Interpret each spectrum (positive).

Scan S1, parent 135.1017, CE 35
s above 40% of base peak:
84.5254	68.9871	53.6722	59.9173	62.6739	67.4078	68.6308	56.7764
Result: Composition C6H15O3+; not identified further. This scan alone may not settle the call. Some main peaks are unassigned, so the spectrum may be mixed. RT 1364 s.

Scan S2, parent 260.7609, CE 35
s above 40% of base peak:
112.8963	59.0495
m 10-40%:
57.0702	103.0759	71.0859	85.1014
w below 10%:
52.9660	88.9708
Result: Unassigned. The spectrum may be mixed. RT 1364 s.

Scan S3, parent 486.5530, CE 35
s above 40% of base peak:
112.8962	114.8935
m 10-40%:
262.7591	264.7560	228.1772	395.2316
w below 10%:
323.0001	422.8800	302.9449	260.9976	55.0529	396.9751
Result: Likely inorganic or metal-containing ion. RT 1367 s.

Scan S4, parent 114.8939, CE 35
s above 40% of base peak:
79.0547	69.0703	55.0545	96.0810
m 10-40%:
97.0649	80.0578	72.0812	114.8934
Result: Not annotated. RT 1366 s.

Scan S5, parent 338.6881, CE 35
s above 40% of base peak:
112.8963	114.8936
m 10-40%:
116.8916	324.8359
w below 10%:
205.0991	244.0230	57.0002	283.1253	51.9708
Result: Likely inorganic or metal-containing ion. This scan alone may not settle the call. RT 1365 s.

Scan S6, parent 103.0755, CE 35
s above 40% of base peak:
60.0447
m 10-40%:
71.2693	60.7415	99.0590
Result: Composition C5H11O2+; not identified further. This scan alone may not settle the call. Some main peaks are unassigned, so the spectrum may be mixed. RT 1367 s.

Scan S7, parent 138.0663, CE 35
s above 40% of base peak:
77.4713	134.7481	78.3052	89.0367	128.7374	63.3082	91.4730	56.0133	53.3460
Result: Composition C6H8N3O+; not identified further. This scan alone may not settle the call. Some main peaks are unassigned, so the spectrum may be mixed. RT 1365 s.

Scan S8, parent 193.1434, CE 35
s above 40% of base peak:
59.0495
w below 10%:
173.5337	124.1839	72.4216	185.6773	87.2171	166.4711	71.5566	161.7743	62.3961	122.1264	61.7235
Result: Likely formula C9H20O4 ([M+H]+, ion C9H21O4+). Class: Organooxygen compounds. This scan alone may not settle the call. RT 1363 s.
Peaks: 59.0495: C3H7O+
Chance of each structure for C9H20O4 [M+H]+: 2-[2-(2-hydroxypropoxy)propoxy]propan-1-ol, CC(O)COC(C)COC(C)CO: 0.17; 1-[2-(2-hydroxypropoxy)propoxy]propan-2-ol, CC(O)COCC(C)OCC(C)O: 0.09; 3-[3-(3-hydroxypropoxy)propoxy]propan-1-ol, OCCCOCCCOCCCO: 0.06; none of these: 0.68

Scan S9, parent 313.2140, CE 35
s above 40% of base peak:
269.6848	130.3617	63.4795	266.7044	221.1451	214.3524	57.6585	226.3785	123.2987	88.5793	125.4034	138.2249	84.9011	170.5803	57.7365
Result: Composition C16H34KO3+; not identified further. This ion alone may not settle the call. Some main peaks are unassigned, so the spectrum may be mixed. RT 1361 s.

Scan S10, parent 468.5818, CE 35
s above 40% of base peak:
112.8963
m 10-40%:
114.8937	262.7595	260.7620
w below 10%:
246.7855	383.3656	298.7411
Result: Likely inorganic or metal-containing ion. RT 1361 s.

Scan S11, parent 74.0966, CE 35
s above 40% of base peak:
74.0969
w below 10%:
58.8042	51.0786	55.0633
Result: Tentative composition C4H12N+. This scan alone may not settle the call. RT 1363 s.

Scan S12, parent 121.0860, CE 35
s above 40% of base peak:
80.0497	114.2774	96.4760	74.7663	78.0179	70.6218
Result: Tentative composition C5H13O3+. This scan alone may not settle the call. Some main peaks are unassigned, so the spectrum may be mixed. RT 1365 s.

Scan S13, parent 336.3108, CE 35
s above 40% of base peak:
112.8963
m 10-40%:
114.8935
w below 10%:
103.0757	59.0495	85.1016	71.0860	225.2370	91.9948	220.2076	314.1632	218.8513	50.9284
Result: Tentative composition C18H42NO4+. Some main peaks are unassigned, so the spectrum may be mixed. The spectrum may be mixed. RT 1367 s.

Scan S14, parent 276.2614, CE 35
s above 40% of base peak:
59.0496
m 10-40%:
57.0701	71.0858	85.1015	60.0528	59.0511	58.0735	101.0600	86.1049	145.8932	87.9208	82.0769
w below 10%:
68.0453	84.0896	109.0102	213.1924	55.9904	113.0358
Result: Likely formula C16H34O3 ([M+H]+, ion C16H35O3+). What was isolated is the M+1 isotope of that ion. RT 1368 s.

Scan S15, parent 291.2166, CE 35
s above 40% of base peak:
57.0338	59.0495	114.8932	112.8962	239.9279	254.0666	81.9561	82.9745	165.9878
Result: Tentative composition C15H31O5+. Some main peaks are unassigned, so the spectrum may be mixed. RT 1366 s.

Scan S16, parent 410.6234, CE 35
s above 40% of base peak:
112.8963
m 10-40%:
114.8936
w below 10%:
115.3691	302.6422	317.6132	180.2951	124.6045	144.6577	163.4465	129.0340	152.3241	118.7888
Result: Likely inorganic or metal-containing ion. This scan alone may not settle the call. RT 1366 s.

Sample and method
Organism: Vibrio cholerae
Acquired on: Thermo Fusion Orbitrap
Study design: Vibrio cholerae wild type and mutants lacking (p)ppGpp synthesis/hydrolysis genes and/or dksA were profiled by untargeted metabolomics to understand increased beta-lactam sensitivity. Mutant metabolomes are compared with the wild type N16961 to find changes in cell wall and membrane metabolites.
This injection: method: hilic pos; material: bacterial cells; strain: N16961 background; factor: mutanat; sample source: Bacterial origin
Data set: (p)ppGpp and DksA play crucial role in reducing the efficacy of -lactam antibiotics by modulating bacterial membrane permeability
